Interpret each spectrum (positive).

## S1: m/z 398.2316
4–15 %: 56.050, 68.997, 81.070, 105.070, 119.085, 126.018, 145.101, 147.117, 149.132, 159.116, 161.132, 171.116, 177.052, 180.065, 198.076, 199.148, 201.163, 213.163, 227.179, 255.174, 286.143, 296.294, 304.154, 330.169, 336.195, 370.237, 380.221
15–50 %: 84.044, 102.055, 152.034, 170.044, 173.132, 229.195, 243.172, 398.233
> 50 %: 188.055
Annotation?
Ion C24H32NO4+, likely [M+H]+ of C24H31NO4; structure open. (p = 0.94). Observed at 6.4 min.
Assigned peaks: 56.050: C3H6N+; 68.997: C3HO2+; 81.070: C6H9+; 84.044: C4H6NO+; 102.055: C4H8NO2+; 105.070: C8H9+; 119.085: C9H11+; 126.018: C5H4NO3+; 145.101: C11H13+; 147.117: C11H15+; 149.132: C11H17+; 152.034: C7H6NO3+; 159.116: C12H15+; 161.132: C12H17+; 170.044: C7H8NO4+; 171.116: C13H15+; 173.132: C13H17+; 180.065: C9H10NO3+; 198.076: C9H12NO4+; 199.148: C15H19+; 201.163: C15H21+; 213.163: C16H21+; 227.179: C17H23+; 229.195: C17H25+; 255.174: C18H23O+; 286.143: C17H20NO3+; 304.154: C17H22NO4+; 330.169: C19H24NO4+; 336.195: C22H26NO2+; 370.237: C23H32NO3+; 380.221: C24H30NO3+; 398.233: C24H32NO4+ precursor
Possible structures for C24H31NO4 [M+H]+ (probability): 0.15 Altercrasin E, CC=CC1C=C2C=CC3CC(C)CCC3C2(C)C(=O)C12C(=O)NC(C(C)O)C2=O; 0.10 CC=CC=CC1C=CC2CC(C)C=CC2C1(C)C(O)=C1C(=O)NC(C(C)O)C1=O (in silico); 0.75 not listed

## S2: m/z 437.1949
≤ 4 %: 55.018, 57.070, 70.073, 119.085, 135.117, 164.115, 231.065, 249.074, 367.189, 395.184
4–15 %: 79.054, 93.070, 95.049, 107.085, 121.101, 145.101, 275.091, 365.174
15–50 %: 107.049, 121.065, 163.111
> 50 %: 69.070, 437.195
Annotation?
Tentative composition C26H29O6+. (p = 0.56). Observed at 6.5 min.
Assigned peaks: 69.070: C5H9+; 79.054: C6H7+; 93.070: C7H9+; 95.049: C6H7O+; 107.049: C7H7O+; 107.085: C8H11+; 121.065: C8H9O+; 121.101: C9H13+; 145.101: C11H13+; 163.111: C11H15O+; 275.091: C15H15O5+; 365.174: C23H25O4+; 437.195: C26H29O6+ precursor

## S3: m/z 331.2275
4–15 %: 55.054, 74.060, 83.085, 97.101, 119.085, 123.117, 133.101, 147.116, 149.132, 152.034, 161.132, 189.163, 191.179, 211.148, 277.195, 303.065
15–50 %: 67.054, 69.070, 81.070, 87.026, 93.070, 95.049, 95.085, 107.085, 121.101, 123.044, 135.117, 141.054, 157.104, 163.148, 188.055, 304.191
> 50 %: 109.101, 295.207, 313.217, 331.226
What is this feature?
The ion is C21H31O3+. (p = 1.00). Observed at 6.5 min.
Assigned peaks: 55.054: C4H7+; 67.054: C5H7+; 69.070: C5H9+; 81.070: C6H9+; 83.085: C6H11+; 93.070: C7H9+; 95.049: C6H7O+; 95.085: C7H11+; 97.101: C7H13+; 107.085: C8H11+; 109.101: C8H13+; 119.085: C9H11+; 121.101: C9H13+; 123.044: C7H7O2+; 123.117: C9H15+; 133.101: C10H13+; 135.117: C10H15+; 141.054: C7H9O3+; 147.116: C11H15+; 149.132: C11H17+; 161.132: C12H17+; 163.148: C12H19+; 189.163: C14H21+; 191.179: C14H23+; 211.148: C16H19+; 277.195: C21H25+; 331.226: C21H31O3+ precursor

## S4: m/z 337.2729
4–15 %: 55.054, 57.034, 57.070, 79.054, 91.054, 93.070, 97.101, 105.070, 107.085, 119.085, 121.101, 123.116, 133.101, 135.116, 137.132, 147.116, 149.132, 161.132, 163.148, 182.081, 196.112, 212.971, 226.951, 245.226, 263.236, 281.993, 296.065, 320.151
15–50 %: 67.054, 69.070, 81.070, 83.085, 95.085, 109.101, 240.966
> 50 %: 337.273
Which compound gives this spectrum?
Probably MG 18:2, C21H38O4, as [M+H-H2O]+. (p = 0.80). Observed at 6.5 min.
Assigned peaks: 55.054: C4H7+; 57.034: C3H5O+; 57.070: C4H9+; 67.054: C5H7+; 69.070: C5H9+; 79.054: C6H7+; 81.070: C6H9+; 83.085: C6H11+; 91.054: C7H7+; 93.070: C7H9+; 95.085: C7H11+; 97.101: C7H13+; 105.070: C8H9+; 107.085: C8H11+; 109.101: C8H13+; 119.085: C9H11+; 121.101: C9H13+; 123.116: C9H15+; 133.101: C10H13+; 135.116: C10H15+; 137.132: C10H17+; 147.116: C11H15+; 149.132: C11H17+; 161.132: C12H17+; 163.148: C12H19+; 245.226: C18H29+; 263.236: C18H31O+; 337.273: C21H37O3+ precursor

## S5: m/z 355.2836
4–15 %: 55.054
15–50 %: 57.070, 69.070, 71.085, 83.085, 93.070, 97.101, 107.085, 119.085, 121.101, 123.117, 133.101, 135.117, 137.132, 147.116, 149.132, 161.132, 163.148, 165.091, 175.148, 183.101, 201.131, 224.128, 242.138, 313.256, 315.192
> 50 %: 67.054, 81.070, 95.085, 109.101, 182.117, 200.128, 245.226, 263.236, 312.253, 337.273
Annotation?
Ion C21H39O4+, likely [M+H]+ of C21H38O4; structure open. (p = 0.93). Observed at 6.6 min.
Assigned peaks: 55.054: C4H7+; 57.070: C4H9+; 67.054: C5H7+; 69.070: C5H9+; 71.085: C5H11+; 81.070: C6H9+; 83.085: C6H11+; 93.070: C7H9+; 95.085: C7H11+; 97.101: C7H13+; 107.085: C8H11+; 109.101: C8H13+; 119.085: C9H11+; 121.101: C9H13+; 123.117: C9H15+; 133.101: C10H13+; 135.117: C10H15+; 137.132: C10H17+; 147.116: C11H15+; 149.132: C11H17+; 161.132: C12H17+; 163.148: C12H19+; 165.091: C10H13O2+; 175.148: C13H19+; 183.101: C10H15O3+; 245.226: C18H29+; 263.236: C18H31O+; 337.273: C21H37O3+

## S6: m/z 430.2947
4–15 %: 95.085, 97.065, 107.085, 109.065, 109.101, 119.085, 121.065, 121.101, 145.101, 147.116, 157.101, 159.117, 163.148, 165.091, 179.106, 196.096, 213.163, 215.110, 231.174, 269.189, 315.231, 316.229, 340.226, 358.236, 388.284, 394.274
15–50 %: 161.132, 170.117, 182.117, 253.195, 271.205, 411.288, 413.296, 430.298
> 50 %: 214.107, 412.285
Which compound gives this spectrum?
Tentatively CCC(C)c1c(O)c(C(=O)C2C3C(C)CC(C)CC3C=CC2C2(C)OC2C)c(O)n1C (C26H39NO4, [M+H]+). (p = 0.55). Observed at 6.6 min.
Assigned peaks: 95.085: C7H11+; 97.065: C6H9O+; 107.085: C8H11+; 109.065: C7H9O+; 109.101: C8H13+; 119.085: C9H11+; 121.065: C8H9O+; 121.101: C9H13+; 145.101: C11H13+; 147.116: C11H15+; 157.101: C12H13+; 159.117: C12H15+; 161.132: C12H17+; 163.148: C12H19+; 165.091: C10H13O2+; 170.117: C9H16NO2+; 179.106: C11H15O2+; 182.117: C10H16NO2+; 196.096: C10H14NO3+; 213.163: C16H21+; 214.107: C10H16NO4+; 231.174: C16H23O+; 253.195: C19H25+; 269.189: C19H25O+; 271.205: C19H27O+; 315.231: C21H31O2+; 340.226: C22H30NO2+; 358.236: C22H32NO3+; 388.284: C24H38NO3+; 394.274: C26H36NO2+; 412.285: C26H38NO3+; 430.298: C26H40NO4+ precursor
Possible structures for C26H39NO4 [M+H]+ (probability): 0.55 CCC(C)c1c(O)c(C(=O)C2C3C(C)CC(C)CC3C=CC2C2(C)OC2C)c(O)n1C; 0.06 C=C(C(C)O)C1C=CC2CC(C)CC(C)C2C1C(O)=C1C(=O)C(C(C)CC)N(C)C1=O; 0.05 CC1=CC2CC(C)CC(C)C2C(C(=O)C2=C(O)C(C(C)C)N(C)C2=O)C1C1(C)OC1C; 0.03 CC(C)CC1C(=O)C(=C(O)C2C3C(C)CC(C)CC3C=CC2C2(C)OC2C)C(=O)N1C; 0.31 not listed

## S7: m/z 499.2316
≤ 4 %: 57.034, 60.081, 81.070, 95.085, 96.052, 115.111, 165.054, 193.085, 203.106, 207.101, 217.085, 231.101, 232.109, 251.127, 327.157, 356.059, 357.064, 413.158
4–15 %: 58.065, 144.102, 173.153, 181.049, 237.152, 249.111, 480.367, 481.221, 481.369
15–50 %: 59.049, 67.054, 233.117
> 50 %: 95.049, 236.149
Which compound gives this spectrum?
Ion C28H35O8+, likely [M+H]+ of C28H34O8; structure open. (p = 0.77). Observed at 6.6 min.
Assigned peaks: 59.049: C3H7O+; 67.054: C5H7+; 95.049: C6H7O+; 173.153: C10H21O2+; 181.049: C9H9O4+; 233.117: C14H17O3+; 249.111: C14H17O4+; 481.221: C28H33O7+
Possible structures for C28H34O8 [M+H]+ (probability): 0.16 Bisvertinol, CC=CC=CC(=O)C1=C(O)C2(C)C3C(C(=O)C=CC=CC)=C(O)C(C)=C(O)C3(C)OC2(O)C(C)(O)C1; 0.07 CC=CC=CC(O)=C1CC2(C)C3C(=C(O)C=CC=CC)C(O)=C(C)C(=O)C3(C)OC2(O)C(C)(O)C1=O; 0.05 CC=CC=CC(O)=C1C(=O)C(C)=C(O)C2(C)OC3(O)C(C)(O)CC4=C(OC(C=CC)CC4=O)C3(C)C12; 0.04 CC=CC=CC(=O)C1C(=O)C2(C)C(=O)C(C)(O)C1C(C1(C)OC(=O)C(C)C1=O)C2C(=O)CCC=CC; 0.68 not listed

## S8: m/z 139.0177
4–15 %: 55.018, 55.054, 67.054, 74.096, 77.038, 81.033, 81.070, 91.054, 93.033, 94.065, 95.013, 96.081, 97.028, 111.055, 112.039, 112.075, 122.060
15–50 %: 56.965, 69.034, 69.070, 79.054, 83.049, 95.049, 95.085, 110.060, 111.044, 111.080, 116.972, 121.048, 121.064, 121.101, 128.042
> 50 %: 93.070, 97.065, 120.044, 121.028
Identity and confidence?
Reads as calcium adduct ion (CaC4H7N2O+). A better scan would help confirm this. (p = 0.77). Observed at 6.6 min.

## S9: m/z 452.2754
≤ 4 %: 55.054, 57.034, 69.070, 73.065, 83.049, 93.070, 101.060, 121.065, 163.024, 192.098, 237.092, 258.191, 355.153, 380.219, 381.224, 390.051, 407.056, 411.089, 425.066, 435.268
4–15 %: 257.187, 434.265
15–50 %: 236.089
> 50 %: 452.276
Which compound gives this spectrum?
Tentatively Antibiotic PF 1052, CCC(C)C1C(=O)C(=C(O)C2C3C(C)CC(C)CC3C=CC2C2(C)OC2C)C(=O)N1C or a related isomer (C26H39NO4, [M+Na]+). (p = 0.66). Observed at 6.7 min.
Assigned peaks: 55.054: C4H7+; 57.034: C3H5O+; 69.070: C5H9+; 73.065: C4H9O+; 83.049: C5H7O+; 93.070: C7H9+; 101.060: C5H9O2+; 121.065: C8H9O+; 236.089: C10H15NNaO4+; 257.187: C16H26NaO+; 380.219: C22H31NNaO3+; 434.265: C26H37NNaO3+; 452.276: C26H39NNaO4+ precursor
Possible structures for C26H39NO4 [M+Na]+ (probability): 0.66 Antibiotic PF 1052, CCC(C)C1C(=O)C(=C(O)C2C3C(C)CC(C)CC3C=CC2C2(C)OC2C)C(=O)N1C; 0.07 C=C(C(C)O)C1C=CC2CC(C)CC(C)C2C1C(O)=C1C(=O)C(C(C)CC)N(C)C1=O; 0.06 CC1=CC2CC(C)CC(C)C2C(C(=O)C2=C(O)C(C(C)C)N(C)C2=O)C1C1(C)OC1C; 0.21 not listed

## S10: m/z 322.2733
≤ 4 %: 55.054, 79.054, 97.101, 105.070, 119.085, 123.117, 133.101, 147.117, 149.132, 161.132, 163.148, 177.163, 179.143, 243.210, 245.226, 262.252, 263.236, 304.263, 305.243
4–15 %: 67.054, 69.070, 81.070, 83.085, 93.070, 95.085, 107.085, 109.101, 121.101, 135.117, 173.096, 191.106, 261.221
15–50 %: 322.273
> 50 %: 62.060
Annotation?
Tentatively the lipid NAE 18:3 (C20H35NO2, [M+H]+). (p = 0.97). Observed at 6.7 min.
Assigned peaks: 62.060: C2H8NO+; 67.054: C5H7+; 69.070: C5H9+; 81.070: C6H9+; 83.085: C6H11+; 93.070: C7H9+; 95.085: C7H11+; 107.085: C8H11+; 109.101: C8H13+; 121.101: C9H13+; 135.117: C10H15+; 173.096: C12H13O+; 261.221: C18H29O+; 322.273: C20H36NO2+ precursor

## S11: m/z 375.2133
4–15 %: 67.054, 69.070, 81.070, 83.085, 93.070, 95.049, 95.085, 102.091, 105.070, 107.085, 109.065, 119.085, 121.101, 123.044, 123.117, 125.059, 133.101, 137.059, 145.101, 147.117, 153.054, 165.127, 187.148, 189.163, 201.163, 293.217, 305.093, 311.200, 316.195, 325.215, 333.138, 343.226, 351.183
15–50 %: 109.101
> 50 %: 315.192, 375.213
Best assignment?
Ion C20H32NaO5+, likely [M+Na]+ of C20H32O5; structure open. (p = 0.90). Observed at 6.7 min.
Assigned peaks: 67.054: C5H7+; 69.070: C5H9+; 81.070: C6H9+; 83.085: C6H11+; 93.070: C7H9+; 95.049: C6H7O+; 95.085: C7H11+; 105.070: C8H9+; 107.085: C8H11+; 109.065: C7H9O+; 109.101: C8H13+; 119.085: C9H11+; 121.101: C9H13+; 123.044: C7H7O2+; 123.117: C9H15+; 125.059: C7H9O2+; 133.101: C10H13+; 137.059: C8H9O2+; 145.101: C11H13+; 147.117: C11H15+; 153.054: C8H9O3+; 165.127: C11H17O+; 187.148: C14H19+; 189.163: C14H21+; 201.163: C15H21+; 315.192: C18H28NaO3+; 375.213: C20H32NaO5+ precursor
Possible structures for C20H32O5 [M+Na]+ (probability): 0.09 CC(=O)OC1C(O)C2C(C)(C)CCCC2(C)C2C(=O)CC(C)OC12C; 0.05 4-O-acetyl hygrophorone C12, CCCCCCCCCCCCC(=O)C1(O)C(=O)C=CC1OC(C)=O; 0.86 not listed

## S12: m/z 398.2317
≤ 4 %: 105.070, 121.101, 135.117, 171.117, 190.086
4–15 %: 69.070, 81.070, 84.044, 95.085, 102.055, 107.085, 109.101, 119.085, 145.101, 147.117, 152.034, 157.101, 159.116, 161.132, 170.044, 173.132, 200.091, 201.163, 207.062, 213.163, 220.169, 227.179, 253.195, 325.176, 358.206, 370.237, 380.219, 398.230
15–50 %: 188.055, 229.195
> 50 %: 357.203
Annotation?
Tentative composition C24H32NO4+. Observed at 6.9 min.

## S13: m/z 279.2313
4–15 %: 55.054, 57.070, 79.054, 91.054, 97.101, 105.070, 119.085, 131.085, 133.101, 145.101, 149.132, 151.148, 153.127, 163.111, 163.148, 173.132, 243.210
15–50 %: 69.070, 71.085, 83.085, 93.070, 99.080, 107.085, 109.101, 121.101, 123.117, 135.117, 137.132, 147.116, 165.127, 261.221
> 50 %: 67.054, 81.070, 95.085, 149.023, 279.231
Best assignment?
Tentatively the lipid FA 18:2;O (C18H32O3, [M+H-H2O]+). (p = 0.54). Observed at 7.0 min.
Assigned peaks: 55.054: C4H7+; 57.070: C4H9+; 67.054: C5H7+; 69.070: C5H9+; 71.085: C5H11+; 79.054: C6H7+; 81.070: C6H9+; 83.085: C6H11+; 91.054: C7H7+; 93.070: C7H9+; 95.085: C7H11+; 97.101: C7H13+; 99.080: C6H11O+; 105.070: C8H9+; 107.085: C8H11+; 109.101: C8H13+; 119.085: C9H11+; 121.101: C9H13+; 123.117: C9H15+; 131.085: C10H11+; 133.101: C10H13+; 135.117: C10H15+; 137.132: C10H17+; 145.101: C11H13+; 147.116: C11H15+; 149.132: C11H17+; 151.148: C11H19+; 153.127: C10H17O+; 163.111: C11H15O+; 163.148: C12H19+; 165.127: C11H17O+; 243.210: C18H27+; 261.221: C18H29O+; 279.231: C18H31O2+ precursor

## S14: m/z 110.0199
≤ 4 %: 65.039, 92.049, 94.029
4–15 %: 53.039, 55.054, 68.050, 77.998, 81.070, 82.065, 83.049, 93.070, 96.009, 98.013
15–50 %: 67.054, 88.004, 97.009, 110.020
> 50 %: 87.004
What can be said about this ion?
Reads as magnesium adduct ion (MgC2H4N3O+). A better scan would help confirm this. (p = 0.89). Observed at 7.1 min.

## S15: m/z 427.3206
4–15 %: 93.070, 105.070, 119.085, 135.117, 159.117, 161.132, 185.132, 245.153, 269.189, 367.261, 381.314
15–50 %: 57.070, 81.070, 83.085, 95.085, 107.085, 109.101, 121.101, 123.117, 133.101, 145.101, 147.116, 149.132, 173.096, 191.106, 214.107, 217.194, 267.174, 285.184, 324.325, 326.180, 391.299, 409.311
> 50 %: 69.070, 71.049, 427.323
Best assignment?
Neutral losses: H2O to 409.311, 2 H2O to 391.299, CH2O2 to 381.314. Low-mass fragments fit 161.132 C12H17+, 159.117 C12H15+, 149.132 C11H17+, 147.116 C11H15+, 145.101 C11H13+, 135.117 C10H15+, 133.101 C10H13+, 123.117 C9H15+, 121.101 C9H13+, 119.085 C9H11+, 109.101 C8H13+, 107.085 C8H11+, 105.070 C8H9+, 95.085 C7H11+, 93.070 C7H9+, 83.085 C6H11+, 81.070 C6H9+, 71.049 C4H7O+, 69.070 C5H9+, 57.070 C4H9+. Observed at 7.2 min.

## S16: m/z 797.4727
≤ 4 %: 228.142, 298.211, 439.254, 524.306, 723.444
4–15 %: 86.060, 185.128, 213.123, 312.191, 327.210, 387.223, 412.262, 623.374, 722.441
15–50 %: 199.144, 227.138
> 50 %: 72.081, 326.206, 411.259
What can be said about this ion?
Low-mass fragments fit 86.060 C4H8NO+, 72.081 C4H10N+. Observed at 7.2 min.

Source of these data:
Acquired on: Q Exactive
Run type: pooled QC
Method: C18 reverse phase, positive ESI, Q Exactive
Title: Chemical and Genetic Fungal Diversity
